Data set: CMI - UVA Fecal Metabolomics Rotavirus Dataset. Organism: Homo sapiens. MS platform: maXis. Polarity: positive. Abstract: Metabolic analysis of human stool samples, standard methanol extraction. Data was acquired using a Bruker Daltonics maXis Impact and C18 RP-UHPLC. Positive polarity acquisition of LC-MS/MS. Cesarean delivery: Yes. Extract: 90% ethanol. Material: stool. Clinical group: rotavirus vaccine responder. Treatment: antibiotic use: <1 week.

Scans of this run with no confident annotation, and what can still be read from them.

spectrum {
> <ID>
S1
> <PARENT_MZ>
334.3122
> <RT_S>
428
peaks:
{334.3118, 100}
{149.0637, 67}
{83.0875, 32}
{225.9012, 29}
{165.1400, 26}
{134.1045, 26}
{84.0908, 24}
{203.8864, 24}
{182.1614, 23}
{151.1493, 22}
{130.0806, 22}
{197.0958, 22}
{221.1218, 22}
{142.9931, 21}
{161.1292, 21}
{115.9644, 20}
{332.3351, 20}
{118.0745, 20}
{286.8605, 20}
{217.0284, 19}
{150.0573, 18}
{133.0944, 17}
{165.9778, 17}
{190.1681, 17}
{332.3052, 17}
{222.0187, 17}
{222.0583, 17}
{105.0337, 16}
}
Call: Best ion formula, uncertain: C22H40NO+. May be an in-source fragment. Some main peaks are unassigned, so the spectrum may be mixed.

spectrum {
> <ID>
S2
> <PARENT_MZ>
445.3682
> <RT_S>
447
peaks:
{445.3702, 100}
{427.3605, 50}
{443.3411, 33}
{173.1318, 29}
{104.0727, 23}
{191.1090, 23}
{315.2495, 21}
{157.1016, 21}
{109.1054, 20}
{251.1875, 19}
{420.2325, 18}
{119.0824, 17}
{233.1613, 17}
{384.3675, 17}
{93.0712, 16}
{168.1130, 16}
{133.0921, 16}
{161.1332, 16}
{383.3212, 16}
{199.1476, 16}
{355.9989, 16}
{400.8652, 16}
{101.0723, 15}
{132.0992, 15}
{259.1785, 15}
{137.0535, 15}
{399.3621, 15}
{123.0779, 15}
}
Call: Best ion formula, uncertain: C29H49O3+. Some main peaks are unassigned, so the spectrum may be mixed.

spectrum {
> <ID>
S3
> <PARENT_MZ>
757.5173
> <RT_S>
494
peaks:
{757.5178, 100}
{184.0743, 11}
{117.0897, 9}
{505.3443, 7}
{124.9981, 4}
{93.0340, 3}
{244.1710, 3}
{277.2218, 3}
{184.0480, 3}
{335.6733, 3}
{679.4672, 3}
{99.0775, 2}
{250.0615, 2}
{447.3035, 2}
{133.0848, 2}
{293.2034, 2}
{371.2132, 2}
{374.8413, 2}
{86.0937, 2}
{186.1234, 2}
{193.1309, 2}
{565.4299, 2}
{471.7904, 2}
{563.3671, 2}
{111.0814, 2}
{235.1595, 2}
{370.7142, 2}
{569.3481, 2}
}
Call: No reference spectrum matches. Formula: undetermined. Neutral losses: C6H6 to 679.4672. Small ions: 93.0340 C6H5O+.

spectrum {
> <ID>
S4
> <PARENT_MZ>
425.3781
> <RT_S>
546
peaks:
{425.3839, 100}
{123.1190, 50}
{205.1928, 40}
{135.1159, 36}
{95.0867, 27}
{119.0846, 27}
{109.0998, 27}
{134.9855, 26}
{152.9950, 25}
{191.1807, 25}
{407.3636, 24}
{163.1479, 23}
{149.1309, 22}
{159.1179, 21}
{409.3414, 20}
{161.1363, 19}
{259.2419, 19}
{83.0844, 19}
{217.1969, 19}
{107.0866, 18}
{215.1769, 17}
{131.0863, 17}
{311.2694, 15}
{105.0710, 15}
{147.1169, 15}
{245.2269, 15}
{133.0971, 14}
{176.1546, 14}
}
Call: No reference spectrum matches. Formula: undetermined. Small ions: 163.1479 C12H19+, 147.1169 C11H15+, 133.0971 C5H13N2O2+, 131.0863 C10H11+.

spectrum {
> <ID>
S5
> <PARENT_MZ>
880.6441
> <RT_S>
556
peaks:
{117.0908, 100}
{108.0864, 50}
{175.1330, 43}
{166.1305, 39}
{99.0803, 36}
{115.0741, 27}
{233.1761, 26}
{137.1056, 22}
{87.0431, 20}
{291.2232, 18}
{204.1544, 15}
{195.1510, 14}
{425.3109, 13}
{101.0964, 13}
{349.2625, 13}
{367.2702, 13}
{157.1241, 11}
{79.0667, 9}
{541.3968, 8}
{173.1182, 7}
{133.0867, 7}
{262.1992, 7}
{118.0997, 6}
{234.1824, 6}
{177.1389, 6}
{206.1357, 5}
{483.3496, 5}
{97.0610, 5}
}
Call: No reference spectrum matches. Formula: undetermined. Small ions: 173.1182 C9H17O3+, 133.0867 C6H13O3+, 101.0964 C6H13O+.
